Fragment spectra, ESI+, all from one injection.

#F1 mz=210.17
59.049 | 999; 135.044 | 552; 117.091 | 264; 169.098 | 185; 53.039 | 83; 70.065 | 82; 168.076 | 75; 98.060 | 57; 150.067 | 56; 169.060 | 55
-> No confident match or formula. RT = 328 s

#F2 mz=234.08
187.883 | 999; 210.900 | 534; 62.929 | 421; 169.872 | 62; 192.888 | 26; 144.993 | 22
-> Likely inorganic or metal-containing ion. Estimated probability 0.80. RT = 329 s

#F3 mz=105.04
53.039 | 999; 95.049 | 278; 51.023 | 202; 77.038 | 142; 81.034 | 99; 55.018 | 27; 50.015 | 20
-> Unassigned. RT = 329 s

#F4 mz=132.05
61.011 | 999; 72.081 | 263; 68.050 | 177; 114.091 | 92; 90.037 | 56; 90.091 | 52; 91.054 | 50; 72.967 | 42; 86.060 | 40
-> No confident match or formula. RT = 329 s

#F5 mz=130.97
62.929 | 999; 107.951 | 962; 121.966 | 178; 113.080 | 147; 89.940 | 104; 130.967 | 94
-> Likely inorganic or metal-containing ion. Estimated probability 0.80. RT = 329 s

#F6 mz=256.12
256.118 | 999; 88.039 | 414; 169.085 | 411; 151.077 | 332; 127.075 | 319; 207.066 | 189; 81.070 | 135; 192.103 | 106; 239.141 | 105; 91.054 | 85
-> Fragments with one fitting formula: 91.054 C7H7+, 81.070 C6H9+. RT = 331 s

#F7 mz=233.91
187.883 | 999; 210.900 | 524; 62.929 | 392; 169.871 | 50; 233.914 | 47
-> Likely inorganic or metal-containing ion. Estimated probability 0.80. RT = 332 s

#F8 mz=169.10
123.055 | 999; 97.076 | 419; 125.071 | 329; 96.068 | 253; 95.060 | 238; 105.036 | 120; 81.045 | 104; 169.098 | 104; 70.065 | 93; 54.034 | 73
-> Unknown. RT = 332 s

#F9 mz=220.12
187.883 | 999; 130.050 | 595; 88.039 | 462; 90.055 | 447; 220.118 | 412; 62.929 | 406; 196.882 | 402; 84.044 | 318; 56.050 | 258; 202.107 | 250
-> Fragments with one fitting formula: 130.050 C5H8NO3+, 90.055 C3H8NO2+, 84.044 C4H6NO+, 56.050 C3H6N+. RT = 333 s

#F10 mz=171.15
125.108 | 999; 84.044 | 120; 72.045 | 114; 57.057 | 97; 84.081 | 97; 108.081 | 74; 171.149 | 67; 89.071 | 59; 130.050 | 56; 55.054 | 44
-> Fragments with one fitting formula: 125.108 C7H13N2+, 89.071 C3H9N2O+, 84.081 C5H10N+, 84.044 C4H6NO+, 72.045 C3H6NO+. RT = 334 s

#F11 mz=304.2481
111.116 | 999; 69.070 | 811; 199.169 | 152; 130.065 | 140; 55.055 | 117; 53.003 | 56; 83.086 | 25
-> Fragments with one fitting formula: 69.070 C5H9+, 55.055 C4H7+. RT = 335 s

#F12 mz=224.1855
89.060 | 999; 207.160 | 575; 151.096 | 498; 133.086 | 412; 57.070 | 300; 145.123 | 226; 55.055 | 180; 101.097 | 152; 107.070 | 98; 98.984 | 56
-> Fragments with one fitting formula: 107.070 C4H11O3+. RT = 336 s

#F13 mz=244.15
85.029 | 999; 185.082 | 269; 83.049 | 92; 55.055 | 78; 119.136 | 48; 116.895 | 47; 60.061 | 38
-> Fragments with one fitting formula: 55.055 C4H7+. RT = 337 s

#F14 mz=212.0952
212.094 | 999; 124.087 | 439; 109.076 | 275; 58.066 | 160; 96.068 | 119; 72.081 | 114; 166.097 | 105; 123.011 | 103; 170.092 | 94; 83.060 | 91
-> Fragments with one fitting formula: 124.087 C6H10N3+, 109.076 C6H9N2+, 83.060 C4H7N2+, 72.081 C4H10N+, 58.066 C3H8N+. RT = 338 s

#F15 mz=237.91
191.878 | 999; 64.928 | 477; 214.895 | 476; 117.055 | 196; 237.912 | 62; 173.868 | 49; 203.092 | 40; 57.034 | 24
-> Likely inorganic or metal-containing ion. Estimated probability 0.80. RT = 339 s

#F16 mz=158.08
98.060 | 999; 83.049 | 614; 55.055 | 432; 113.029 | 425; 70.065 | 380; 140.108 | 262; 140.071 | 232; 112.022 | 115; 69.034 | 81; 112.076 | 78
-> Fragments with one fitting formula: 112.076 C6H10NO+, 98.060 C5H8NO+, 83.049 C5H7O+, 70.065 C4H8N+, 69.034 C4H5O+. RT = 339 s

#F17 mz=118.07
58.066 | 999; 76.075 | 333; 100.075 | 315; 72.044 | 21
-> Fragments with one fitting formula: 58.066 C3H8N+. RT = 340 s

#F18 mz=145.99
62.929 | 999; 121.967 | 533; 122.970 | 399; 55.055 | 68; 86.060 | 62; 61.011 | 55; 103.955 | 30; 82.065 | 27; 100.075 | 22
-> Likely inorganic or metal-containing ion. Estimated probability 0.80. RT = 342 s

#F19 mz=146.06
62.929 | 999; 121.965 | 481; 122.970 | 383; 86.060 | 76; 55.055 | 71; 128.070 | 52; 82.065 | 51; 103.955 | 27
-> Fragments with one fitting formula: 82.065 C5H8N+, 55.055 C4H7+. RT = 342 s

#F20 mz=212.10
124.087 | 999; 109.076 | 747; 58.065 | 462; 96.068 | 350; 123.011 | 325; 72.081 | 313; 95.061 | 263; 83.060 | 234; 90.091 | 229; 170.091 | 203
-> Fragments with one fitting formula: 83.060 C4H7N2+, 72.081 C4H10N+, 58.065 C3H8N+. RT = 343 s

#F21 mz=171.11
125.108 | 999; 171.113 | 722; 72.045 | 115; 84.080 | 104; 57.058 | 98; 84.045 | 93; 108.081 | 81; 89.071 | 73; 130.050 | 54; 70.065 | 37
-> Fragments with one fitting formula: 89.071 C3H9N2O+. RT = 343 s

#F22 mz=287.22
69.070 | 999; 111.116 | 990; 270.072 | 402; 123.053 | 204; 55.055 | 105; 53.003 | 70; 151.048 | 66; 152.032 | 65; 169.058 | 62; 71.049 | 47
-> Fragments with one fitting formula: 111.116 C8H15+, 69.070 C5H9+, 55.055 C4H7+. RT = 343 s

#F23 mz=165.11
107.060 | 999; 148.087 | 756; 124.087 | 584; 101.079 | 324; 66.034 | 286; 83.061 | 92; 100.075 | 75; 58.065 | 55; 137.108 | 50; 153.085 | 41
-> Fragments with one fitting formula: 83.061 C4H7N2+, 58.065 C3H8N+. RT = 343 s

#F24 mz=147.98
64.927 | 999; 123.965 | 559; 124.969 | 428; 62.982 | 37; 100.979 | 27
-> Likely inorganic or metal-containing ion. Estimated probability 0.80. RT = 348 s

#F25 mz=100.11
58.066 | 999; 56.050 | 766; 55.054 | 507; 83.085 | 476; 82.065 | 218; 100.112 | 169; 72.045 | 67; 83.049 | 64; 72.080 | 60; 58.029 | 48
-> Fragments with one fitting formula: 83.085 C6H11+, 72.080 C4H10N+. RT = 348 s

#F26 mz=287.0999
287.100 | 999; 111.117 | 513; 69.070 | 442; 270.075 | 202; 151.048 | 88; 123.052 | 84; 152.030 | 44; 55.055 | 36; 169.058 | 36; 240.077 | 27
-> Fragments with one fitting formula: 69.070 C5H9+, 55.055 C4H7+. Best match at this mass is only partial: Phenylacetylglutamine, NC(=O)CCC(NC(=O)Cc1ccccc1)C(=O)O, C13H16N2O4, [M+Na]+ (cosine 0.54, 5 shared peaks). RT = 349 s

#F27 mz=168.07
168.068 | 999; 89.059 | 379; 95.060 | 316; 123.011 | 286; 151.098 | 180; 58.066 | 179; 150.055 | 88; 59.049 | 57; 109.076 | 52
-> Fragments with one fitting formula: 109.076 C6H9N2+, 95.060 C5H7N2+, 89.059 C4H9O2+, 59.049 C3H7O+, 58.066 C3H8N+. RT = 350 s

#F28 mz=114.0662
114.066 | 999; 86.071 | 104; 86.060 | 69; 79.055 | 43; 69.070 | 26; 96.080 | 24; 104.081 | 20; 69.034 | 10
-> Fragments with one fitting formula: 86.071 C3H8N3+, 86.060 C4H8NO+, 69.070 C5H9+, 69.034 C4H5O+. RT = 351 s

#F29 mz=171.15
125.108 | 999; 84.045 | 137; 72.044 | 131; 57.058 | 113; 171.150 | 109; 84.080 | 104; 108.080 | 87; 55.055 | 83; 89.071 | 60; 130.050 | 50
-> Fragments with one fitting formula: 125.108 C7H13N2+, 89.071 C3H9N2O+, 84.080 C5H10N+, 84.045 C4H6NO+, 72.044 C3H6NO+, 55.055 C4H7+. RT = 351 s

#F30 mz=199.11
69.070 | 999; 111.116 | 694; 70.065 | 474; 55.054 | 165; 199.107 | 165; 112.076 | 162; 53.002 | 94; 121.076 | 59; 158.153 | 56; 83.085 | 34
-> Fragments with one fitting formula: 121.076 C7H9N2+, 111.116 C8H15+, 69.070 C5H9+, 55.054 C4H7+. RT = 351 s

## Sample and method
Species: Homo sapiens
MS platform: Q Exactive
Preparation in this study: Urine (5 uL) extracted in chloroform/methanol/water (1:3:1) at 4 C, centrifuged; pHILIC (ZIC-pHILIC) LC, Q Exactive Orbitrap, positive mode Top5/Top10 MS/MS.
Run details: smoking: NonSmoker; clinical group: resistant hypertension patients; method: pHILIC, Q Exactive, positive mode MS/MS; material: urine; extract: chloroform/methanol/water (1:3:1)
Title: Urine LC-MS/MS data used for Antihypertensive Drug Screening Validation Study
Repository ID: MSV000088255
